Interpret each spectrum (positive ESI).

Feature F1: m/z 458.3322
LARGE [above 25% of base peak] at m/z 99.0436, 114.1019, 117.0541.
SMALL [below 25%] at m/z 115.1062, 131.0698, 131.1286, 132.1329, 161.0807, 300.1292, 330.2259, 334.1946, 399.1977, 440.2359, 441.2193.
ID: Best ion formula, uncertain: C21H48NO9+. Another ion of the same compound would help confirm this. Estimated probability 0.63. RT 316 s.
Annotated peaks: 161.0807 C7H13O4+; 131.0698 C6H11O3+; 117.0541 C5H9O3+; 99.0436 C5H7O2+

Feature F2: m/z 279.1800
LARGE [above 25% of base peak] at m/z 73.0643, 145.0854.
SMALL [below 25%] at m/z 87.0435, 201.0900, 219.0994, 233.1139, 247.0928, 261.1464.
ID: Likely formula C13H26O6 ([M+H]+, ion C13H27O6+). Estimated probability 0.83. RT 319 s.
Annotated peaks: 145.0854 C7H13O3+; 87.0435 C4H7O2+; 73.0643 C4H9O+

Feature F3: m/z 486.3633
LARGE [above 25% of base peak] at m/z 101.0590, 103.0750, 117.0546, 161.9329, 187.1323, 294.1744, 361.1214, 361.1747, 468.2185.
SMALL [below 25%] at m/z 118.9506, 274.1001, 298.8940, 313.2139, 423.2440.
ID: Small ions: 117.0546 C5H9O3+, 103.0750 C5H11O2+, 101.0590 C5H9O2+. Formula: undetermined. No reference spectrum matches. RT 325 s.

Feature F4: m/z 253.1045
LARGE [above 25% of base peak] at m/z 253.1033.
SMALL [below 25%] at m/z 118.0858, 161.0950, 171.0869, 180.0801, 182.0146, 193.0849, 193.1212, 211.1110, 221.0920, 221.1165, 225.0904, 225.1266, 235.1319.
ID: Small ions: 171.0869 C6H11N4O2+, 118.0858 C5H12NO2+. Formula: undetermined. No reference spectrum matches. RT 326 s.

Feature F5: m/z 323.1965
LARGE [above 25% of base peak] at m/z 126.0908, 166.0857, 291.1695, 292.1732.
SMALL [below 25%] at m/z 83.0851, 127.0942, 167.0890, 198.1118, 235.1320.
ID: Likely formula C17H26N2O4 ([M+H]+, ion C17H27N2O4+). Estimated probability 0.74. RT 329 s.
Annotated peaks: 291.1695 C16H23N2O3+ (CH4O lost); 235.1320 C14H19O3+ (C3H8N2O lost); 198.1118 C10H16NO3+; 166.0857 C9H12NO2+; 126.0908 C7H12NO+; 83.0851 C6H11+

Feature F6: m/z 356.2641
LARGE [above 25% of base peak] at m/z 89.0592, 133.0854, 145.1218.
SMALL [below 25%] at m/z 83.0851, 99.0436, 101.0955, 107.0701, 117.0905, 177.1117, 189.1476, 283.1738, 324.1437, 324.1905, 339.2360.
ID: [M+NH4]+ of C16H34O7; best candidate, uncertain: CCCCOCCOCCOCCOCCOCCOCCO. Class: Organooxygen compounds. Estimated probability 0.69. RT 331 s.
Annotated peaks: 339.2360 C16H35O7+ (NH3 lost); 283.1738 C12H27O7+ (C4H11N lost); 189.1476 C10H21O3+; 177.1117 C8H17O4+; 145.1218 C8H17O2+; 133.0854 C6H13O3+; 117.0905 C6H13O2+; 107.0701 C4H11O3+; 101.0955 C6H13O+; 99.0436 C5H7O2+; 89.0592 C4H9O2+; 83.0851 C6H11+
Structure candidates for C16H34O7 [M+NH4]+, most likely first: 0.69 CCCCOCCOCCOCCOCCOCCOCCO; 0.03 CC(C)COCCOCCOCCOCCOCCOCCO; 0.28 none of these

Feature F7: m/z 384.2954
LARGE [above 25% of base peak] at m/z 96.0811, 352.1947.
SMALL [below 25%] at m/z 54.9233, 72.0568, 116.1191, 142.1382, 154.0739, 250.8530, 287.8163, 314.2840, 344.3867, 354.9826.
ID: The ion is C18H42NO7+. A better scan would help confirm this. RT 332 s.

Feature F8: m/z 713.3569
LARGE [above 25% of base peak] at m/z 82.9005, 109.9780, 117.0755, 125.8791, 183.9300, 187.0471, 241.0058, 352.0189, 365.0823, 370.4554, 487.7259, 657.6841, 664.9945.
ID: The ion is C30H58NaO17+. Another ion of the same compound would help confirm this. RT 336 s.

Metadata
Source given for the study: environmental samples
Acquired on: LTQ Orbitrap Elite
Extract: PPL solid-phase extraction
Setting: surf zone
Latitude and longitude as deposited: 32.54 N, 117.13 W
Site: Border Field
Material: seawater or river water
Method: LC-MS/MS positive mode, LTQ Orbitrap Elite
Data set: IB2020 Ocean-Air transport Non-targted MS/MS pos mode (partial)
